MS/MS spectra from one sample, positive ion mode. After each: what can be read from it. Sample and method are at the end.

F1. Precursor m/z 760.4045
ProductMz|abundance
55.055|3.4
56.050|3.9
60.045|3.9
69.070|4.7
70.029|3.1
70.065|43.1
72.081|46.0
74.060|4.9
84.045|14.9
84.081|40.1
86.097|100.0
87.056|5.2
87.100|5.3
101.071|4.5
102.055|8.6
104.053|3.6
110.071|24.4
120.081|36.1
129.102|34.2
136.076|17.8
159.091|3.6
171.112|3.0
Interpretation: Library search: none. No confident formula. Low-mass fragments fit 136.076 C8H10NO+, 129.102 C6H13N2O+, 120.081 C8H10N+, 110.071 C5H8N3+, 102.055 C4H8NO2+, 87.056 C3H7N2O+, 86.097 C5H12N+, 84.081 C5H10N+, 84.045 C4H6NO+, 72.081 C4H10N+, 70.065 C4H8N+. Possible markers: 136.076 (tyrosine immonium), 120.081 (phenylalanine immonium), 110.071 (histidine immonium). RT 4.3 min.

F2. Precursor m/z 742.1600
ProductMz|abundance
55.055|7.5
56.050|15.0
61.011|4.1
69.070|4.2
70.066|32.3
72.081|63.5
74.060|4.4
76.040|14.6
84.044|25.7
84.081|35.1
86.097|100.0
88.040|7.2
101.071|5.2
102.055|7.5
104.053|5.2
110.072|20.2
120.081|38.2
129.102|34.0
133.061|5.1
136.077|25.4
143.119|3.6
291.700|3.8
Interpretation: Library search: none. No confident formula. Low-mass fragments fit 129.102 C6H13N2O+, 120.081 C8H10N+, 110.072 C5H8N3+, 102.055 C4H8NO2+, 101.071 C4H9N2O+, 88.040 C3H6NO2+, 86.097 C5H12N+, 84.081 C5H10N+, 84.044 C4H6NO+, 76.040 C2H6NO2+, 72.081 C4H10N+, 70.066 C4H8N+, 56.050 C3H6N+, 55.055 C4H7+. Possible markers: 120.081 (phenylalanine immonium), 110.072 (histidine immonium), 86.097 (leucine or isoleucine immonium). RT 5.3 min.

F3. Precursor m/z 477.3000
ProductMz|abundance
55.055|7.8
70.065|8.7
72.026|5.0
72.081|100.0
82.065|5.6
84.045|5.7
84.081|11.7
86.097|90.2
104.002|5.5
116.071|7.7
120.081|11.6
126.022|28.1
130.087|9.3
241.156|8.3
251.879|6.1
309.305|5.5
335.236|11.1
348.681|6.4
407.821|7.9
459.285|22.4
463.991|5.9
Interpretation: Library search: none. No confident formula. Low-mass fragments fit 130.087 C6H12NO2+, 120.081 C8H10N+, 116.071 C5H10NO2+, 86.097 C5H12N+, 84.081 C5H10N+, 84.045 C4H6NO+, 82.065 C5H8N+, 72.081 C4H10N+, 70.065 C4H8N+, 55.055 C4H7+. Possible markers: 86.097 (leucine or isoleucine immonium). RT 4.4 min.

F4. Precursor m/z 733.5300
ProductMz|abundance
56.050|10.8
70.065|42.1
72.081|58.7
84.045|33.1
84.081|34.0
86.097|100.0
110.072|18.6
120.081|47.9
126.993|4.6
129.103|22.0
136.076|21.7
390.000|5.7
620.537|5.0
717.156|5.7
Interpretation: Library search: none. No confident formula. Low-mass fragments fit 136.076 C8H10NO+, 129.103 C6H13N2O+, 120.081 C8H10N+, 86.097 C5H12N+, 84.081 C5H10N+, 84.045 C4H6NO+, 72.081 C4H10N+, 70.065 C4H8N+, 56.050 C3H6N+. Possible markers: 136.076 (tyrosine immonium), 120.081 (phenylalanine immonium), 86.097 (leucine or isoleucine immonium). RT 5.3 min.

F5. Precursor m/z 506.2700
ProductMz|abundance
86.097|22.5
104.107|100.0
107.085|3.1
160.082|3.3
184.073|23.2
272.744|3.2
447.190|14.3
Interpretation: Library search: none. No confident formula. Low-mass fragments fit 104.107 C5H14NO+, 86.097 C5H12N+. Possible markers: 104.107 (choline). RT 5.6 min.

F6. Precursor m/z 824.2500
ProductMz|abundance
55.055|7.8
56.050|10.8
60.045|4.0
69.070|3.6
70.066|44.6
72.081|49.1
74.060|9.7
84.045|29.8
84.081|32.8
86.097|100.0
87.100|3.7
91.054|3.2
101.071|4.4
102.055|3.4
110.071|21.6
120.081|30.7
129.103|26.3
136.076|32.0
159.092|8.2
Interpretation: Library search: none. No confident formula. Low-mass fragments fit 159.092 C10H11N2+, 136.076 C8H10NO+, 129.103 C6H13N2O+, 120.081 C8H10N+, 110.071 C5H8N3+, 86.097 C5H12N+, 84.081 C5H10N+, 84.045 C4H6NO+, 74.060 C3H8NO+, 72.081 C4H10N+, 70.066 C4H8N+, 56.050 C3H6N+, 55.055 C4H7+. Possible markers: 136.076 (tyrosine immonium), 120.081 (phenylalanine immonium), 110.071 (histidine immonium). RT 4.9 min.

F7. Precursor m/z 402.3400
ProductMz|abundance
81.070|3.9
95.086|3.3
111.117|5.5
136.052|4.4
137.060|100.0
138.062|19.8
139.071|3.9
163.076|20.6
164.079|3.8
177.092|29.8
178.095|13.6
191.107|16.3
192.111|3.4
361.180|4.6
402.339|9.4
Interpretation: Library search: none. Ranked ion formulas (unconfirmed): C23H48NO2S+ (score 0.75, explains 64%). The first would be C23H47NO2S as [M+H]+. Low-mass fragments fit 111.117 C8H15+. RT 8.2 min.

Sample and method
Sample origin: Mus musculus
Mass spectrometer: Q Exactive
Preparation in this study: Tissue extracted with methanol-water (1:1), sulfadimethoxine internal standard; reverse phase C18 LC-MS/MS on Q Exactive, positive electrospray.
Material: colon
Extract: methanol-water (1:1)
Method: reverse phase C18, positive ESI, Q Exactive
Title: ABX 3D Mouse Plates 1-16
Tags: 3DMouse
Repository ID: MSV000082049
